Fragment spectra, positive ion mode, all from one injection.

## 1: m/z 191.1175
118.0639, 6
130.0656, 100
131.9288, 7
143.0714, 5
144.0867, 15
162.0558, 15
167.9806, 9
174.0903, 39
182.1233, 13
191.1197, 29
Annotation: Tentatively Tryptophanol, NC(CO)Cc1c[nH]c2ccccc12 (C11H14N2O, [M+H]+). Likely class: Indoles and derivatives. It comes off at 1.9 min.
Peak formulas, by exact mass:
  118.0639 = C8H8N+ loss of C3H7NO
  130.0656 = C9H8N+ loss of C2H7NO
  174.0903 = C11H12NO+ loss of NH3
Ranked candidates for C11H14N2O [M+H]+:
  Tryptophanol, NC(CO)Cc1c[nH]c2ccccc12: 0.58
  none of these: 0.42

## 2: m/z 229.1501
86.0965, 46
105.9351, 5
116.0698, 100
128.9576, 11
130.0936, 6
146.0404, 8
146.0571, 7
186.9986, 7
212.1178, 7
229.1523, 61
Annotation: Low-mass fragments fit 86.0965 C5H12N+. Often a marker: 86.0965 (leucine or isoleucine immonium); isomers are possible. No formula scored well. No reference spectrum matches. It comes off at 1.8 min.

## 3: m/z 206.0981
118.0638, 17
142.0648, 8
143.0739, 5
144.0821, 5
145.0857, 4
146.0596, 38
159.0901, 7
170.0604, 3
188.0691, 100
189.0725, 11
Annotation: Low-mass fragments fit 118.0638 C8H8N+. No formula scored well. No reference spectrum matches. It comes off at 1.4 min.

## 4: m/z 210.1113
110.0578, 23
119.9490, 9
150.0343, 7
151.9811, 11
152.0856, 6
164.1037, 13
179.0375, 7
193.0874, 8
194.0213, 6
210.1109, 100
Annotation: Ion formula probably C11H16NO3+. A better scan would help confirm this. It comes off at 0.7 min.

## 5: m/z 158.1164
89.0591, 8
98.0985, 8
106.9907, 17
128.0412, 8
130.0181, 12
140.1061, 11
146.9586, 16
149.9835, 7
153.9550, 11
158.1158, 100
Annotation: Ion formula probably C8H16NO2+. A better scan would help confirm this. It comes off at 1.2 min.

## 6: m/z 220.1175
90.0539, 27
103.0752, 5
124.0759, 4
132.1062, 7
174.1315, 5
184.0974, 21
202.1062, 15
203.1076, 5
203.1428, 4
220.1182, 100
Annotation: Ion formula C9H18NO5+; adduct and structure open. A better scan would help confirm this. It comes off at 0.8 min.

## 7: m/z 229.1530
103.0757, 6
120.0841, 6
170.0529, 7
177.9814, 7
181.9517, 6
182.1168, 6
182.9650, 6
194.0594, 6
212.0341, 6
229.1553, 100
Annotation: Ion formula probably C11H21N2O3+. A better scan would help confirm this. It comes off at 1.0 min.

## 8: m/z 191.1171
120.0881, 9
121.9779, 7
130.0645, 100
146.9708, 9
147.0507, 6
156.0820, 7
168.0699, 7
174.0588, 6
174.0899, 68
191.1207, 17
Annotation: Likely formula C11H14N2O ([M+H]+, ion C11H15N2O+). Likely class: Indoles and derivatives. It comes off at 1.9 min.
Peak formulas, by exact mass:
  130.0645 = C9H8N+ loss of C2H7NO
  174.0899 = C11H12NO+ loss of NH3

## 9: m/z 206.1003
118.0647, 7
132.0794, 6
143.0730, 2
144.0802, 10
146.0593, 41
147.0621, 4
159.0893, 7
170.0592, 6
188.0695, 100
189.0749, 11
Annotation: Low-mass fragments fit 144.0802 C10H10N+, 132.0794 C9H10N+, 118.0647 C8H8N+. No formula scored well. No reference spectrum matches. It comes off at 1.4 min.

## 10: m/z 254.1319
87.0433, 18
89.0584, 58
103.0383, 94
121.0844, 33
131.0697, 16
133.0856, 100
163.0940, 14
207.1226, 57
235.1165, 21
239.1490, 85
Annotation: Low-mass fragments fit 89.0584 C4H9O2+. Often a marker: 89.0584 (polyethylene glycol unit); isomers are possible. No formula scored well. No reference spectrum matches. It comes off at 1.8 min.

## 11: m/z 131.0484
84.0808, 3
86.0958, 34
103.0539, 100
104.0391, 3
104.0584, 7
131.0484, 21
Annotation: Losses from the precursor: CO to 103.0539. Low-mass fragments fit 103.0539 C8H7+. No formula scored well. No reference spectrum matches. It comes off at 0.7 min.

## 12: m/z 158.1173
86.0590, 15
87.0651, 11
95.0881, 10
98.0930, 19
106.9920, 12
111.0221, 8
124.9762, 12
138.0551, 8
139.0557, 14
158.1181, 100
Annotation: Likely formula C8H15NO2 ([M+H]+, ion C8H16NO2+). It comes off at 1.3 min.

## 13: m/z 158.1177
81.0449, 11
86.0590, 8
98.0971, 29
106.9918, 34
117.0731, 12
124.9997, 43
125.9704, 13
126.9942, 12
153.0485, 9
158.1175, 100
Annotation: Likely formula C8H15NO2 ([M+H]+, ion C8H16NO2+). It comes off at 1.2 min.

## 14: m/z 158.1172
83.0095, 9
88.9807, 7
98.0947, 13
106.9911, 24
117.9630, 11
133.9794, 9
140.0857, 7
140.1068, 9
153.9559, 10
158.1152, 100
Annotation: Losses from the precursor: H2O to 140.1068, C2H4O2 to 98.0947. Low-mass fragments fit 140.1068 C8H14NO+. No formula scored well. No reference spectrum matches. It comes off at 1.3 min.

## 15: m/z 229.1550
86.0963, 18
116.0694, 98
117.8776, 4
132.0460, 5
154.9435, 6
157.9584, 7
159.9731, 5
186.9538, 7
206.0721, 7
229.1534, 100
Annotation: Likely formula C11H20N2O3 ([M+H]+, ion C11H21N2O3+). Likely class: Carboxylic acids and derivatives. It comes off at 1.8 min.
Peak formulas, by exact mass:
  86.0963 = C5H12N+ loss of C6H9NO3
  116.0694 = C5H10NO2+ loss of C6H11NO
  229.1534 = C11H21N2O3+ precursor
Ranked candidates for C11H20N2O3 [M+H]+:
  H-Ile-Pro-OH, CCC(C)C(N)C(=O)N1CCCC1C(=O)O: 0.18
  Leucylproline, CC(C)CC(N)C(=O)N1CCCC1C(=O)O: 0.04
  none of these: 0.78

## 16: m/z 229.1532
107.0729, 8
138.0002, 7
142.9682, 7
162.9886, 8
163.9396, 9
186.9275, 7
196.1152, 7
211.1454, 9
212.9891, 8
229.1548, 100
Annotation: Ion formula probably C11H21N2O3+. A better scan would help confirm this. It comes off at 1.0 min.

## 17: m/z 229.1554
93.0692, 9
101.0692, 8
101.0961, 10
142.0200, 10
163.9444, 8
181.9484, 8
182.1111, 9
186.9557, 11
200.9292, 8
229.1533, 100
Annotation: Ion formula probably C11H21N2O3+. A better scan would help confirm this. It comes off at 1.0 min.

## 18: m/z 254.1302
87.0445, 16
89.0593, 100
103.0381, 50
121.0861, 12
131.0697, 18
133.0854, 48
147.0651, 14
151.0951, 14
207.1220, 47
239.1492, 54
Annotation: No formula scored well. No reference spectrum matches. It comes off at 1.8 min.

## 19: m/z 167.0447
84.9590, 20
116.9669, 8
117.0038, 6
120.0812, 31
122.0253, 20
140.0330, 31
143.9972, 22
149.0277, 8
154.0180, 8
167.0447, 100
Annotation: Ion formula C7H7N2O3+; adduct and structure open. A better scan would help confirm this. It comes off at 1.0 min.

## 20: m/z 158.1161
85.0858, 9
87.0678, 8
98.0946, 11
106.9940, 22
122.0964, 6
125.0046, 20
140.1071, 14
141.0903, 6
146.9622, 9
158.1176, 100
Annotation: Losses from the precursor: C2H4O2 to 98.0946. Low-mass fragments fit 140.1071 C8H14NO+. No formula scored well. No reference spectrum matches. It comes off at 1.3 min.

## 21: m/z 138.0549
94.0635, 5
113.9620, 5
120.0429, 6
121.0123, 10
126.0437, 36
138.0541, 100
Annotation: Ion formula C7H8NO2+; adduct and structure open. It comes off at 0.9 min.

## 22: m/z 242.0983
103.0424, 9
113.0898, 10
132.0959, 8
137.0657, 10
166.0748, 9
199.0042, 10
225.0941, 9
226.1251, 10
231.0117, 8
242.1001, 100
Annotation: Ion formula probably C9H17NNaO5+. This ion alone may not settle the call. It comes off at 0.8 min.

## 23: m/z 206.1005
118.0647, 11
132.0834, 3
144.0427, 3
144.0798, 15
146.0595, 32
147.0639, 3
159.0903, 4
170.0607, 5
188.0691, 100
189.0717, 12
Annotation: Low-mass fragments fit 144.0798 C10H10N+, 118.0647 C8H8N+. No formula scored well. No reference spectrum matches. It comes off at 1.3 min.

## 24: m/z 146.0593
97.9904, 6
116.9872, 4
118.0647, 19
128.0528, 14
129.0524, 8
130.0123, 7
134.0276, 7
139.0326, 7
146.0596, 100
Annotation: Ion formula probably C9H8NO+. It comes off at 1.0 min.

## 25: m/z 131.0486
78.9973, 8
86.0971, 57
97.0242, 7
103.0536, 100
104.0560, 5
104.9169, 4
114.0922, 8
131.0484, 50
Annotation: Losses from the precursor: CO to 103.0536. Low-mass fragments fit 103.0536 C8H7+. No formula scored well. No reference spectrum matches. It comes off at 0.6 min.

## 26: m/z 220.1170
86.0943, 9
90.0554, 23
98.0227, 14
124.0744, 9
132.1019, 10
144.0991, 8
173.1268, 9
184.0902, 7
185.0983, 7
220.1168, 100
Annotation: Tentatively pantothenic acid, CC(C)(CO)C(O)C(=O)NCCC(=O)O (C9H17NO5, [M+H]+). It comes off at 0.8 min.

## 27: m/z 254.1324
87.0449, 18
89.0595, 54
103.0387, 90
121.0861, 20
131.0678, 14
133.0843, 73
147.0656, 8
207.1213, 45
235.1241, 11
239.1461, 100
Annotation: Low-mass fragments fit 103.0387 C4H7O3+. No formula scored well. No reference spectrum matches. It comes off at 1.9 min.

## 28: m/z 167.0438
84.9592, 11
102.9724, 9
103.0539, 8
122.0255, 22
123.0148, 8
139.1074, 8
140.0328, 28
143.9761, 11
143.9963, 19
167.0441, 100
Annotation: Ion formula probably C7H7N2O3+. A better scan would help confirm this. It comes off at 1.0 min.

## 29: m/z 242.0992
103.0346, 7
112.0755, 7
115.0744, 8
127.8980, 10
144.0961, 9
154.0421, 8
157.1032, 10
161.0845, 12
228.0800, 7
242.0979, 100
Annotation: Ion formula C9H17NNaO5+; adduct and structure open. This ion alone may not settle the call. It comes off at 0.9 min.

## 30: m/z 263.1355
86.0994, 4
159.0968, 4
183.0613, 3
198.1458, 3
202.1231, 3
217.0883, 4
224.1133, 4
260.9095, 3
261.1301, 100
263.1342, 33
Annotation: Ion formula probably C12H20N2NaO3+. This ion alone may not settle the call. It comes off at 1.8 min.

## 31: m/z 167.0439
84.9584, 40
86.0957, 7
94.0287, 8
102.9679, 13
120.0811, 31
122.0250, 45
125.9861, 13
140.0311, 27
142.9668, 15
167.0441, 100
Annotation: Ion formula probably C7H7N2O3+. This spectrum alone may not be enough to confirm it. It comes off at 1.0 min.

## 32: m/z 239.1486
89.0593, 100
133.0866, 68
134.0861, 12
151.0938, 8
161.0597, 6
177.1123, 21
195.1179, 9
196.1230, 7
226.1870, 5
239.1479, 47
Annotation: Likely pentaethylene glycol, OCCOCCOCCOCCOCCO (C10H22O6, [M+H]+). Likely class: Organooxygen compounds. A better scan would help confirm this. It comes off at 1.8 min.
Peak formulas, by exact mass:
  89.0593 = C4H9O2+ loss of C6H14O4
  177.1123 = C8H17O4+ loss of C2H6O2
  239.1479 = C10H23O6+ precursor
Ranked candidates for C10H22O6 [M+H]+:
  pentaethylene glycol, OCCOCCOCCOCCOCCO: 0.86
  none of these: 0.14

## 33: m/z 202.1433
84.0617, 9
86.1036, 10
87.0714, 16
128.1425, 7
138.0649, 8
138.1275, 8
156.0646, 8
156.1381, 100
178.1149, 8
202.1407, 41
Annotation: Likely formula C10H19NO3 ([M+H]+, ion C10H20NO3+). It comes off at 0.5 min.
Peak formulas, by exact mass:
  128.1425 = C8H18N+ loss of C2H2O3
  138.1275 = C9H16N+ loss of CH2O2 + H2O
  156.1381 = C9H18NO+ loss of CH2O2
  202.1407 = C10H20NO3+ precursor

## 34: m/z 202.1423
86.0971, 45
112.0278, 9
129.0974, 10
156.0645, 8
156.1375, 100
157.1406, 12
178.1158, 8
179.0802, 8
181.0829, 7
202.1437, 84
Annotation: Likely formula C10H19NO3 ([M+H]+, ion C10H20NO3+). Likely class: Carboxylic acids and derivatives. A better scan would help confirm this. It comes off at 0.6 min.
Peak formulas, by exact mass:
  86.0971 = C5H12N+ loss of C5H8O3
  156.1375 = C9H18NO+ loss of CH2O2
  202.1437 = C10H20NO3+ precursor
Ranked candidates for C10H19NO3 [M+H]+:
  CC(=O)C(C)NC(CC(C)C)C(=O)O (in silico): 0.07
  CCC(C)C(NC(C)C(C)=O)C(=O)O (in silico): 0.06
  none of these: 0.87

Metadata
Species: Homo sapiens
Instrument: maXis impact HD
Material: stool (fecal swab)
Extract: 90% ethanol-water
Method: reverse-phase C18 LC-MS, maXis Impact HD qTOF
Project: American Gut Phase 1 - Metabolomics
Keywords: human, stool, fecal, metabolome
Accession: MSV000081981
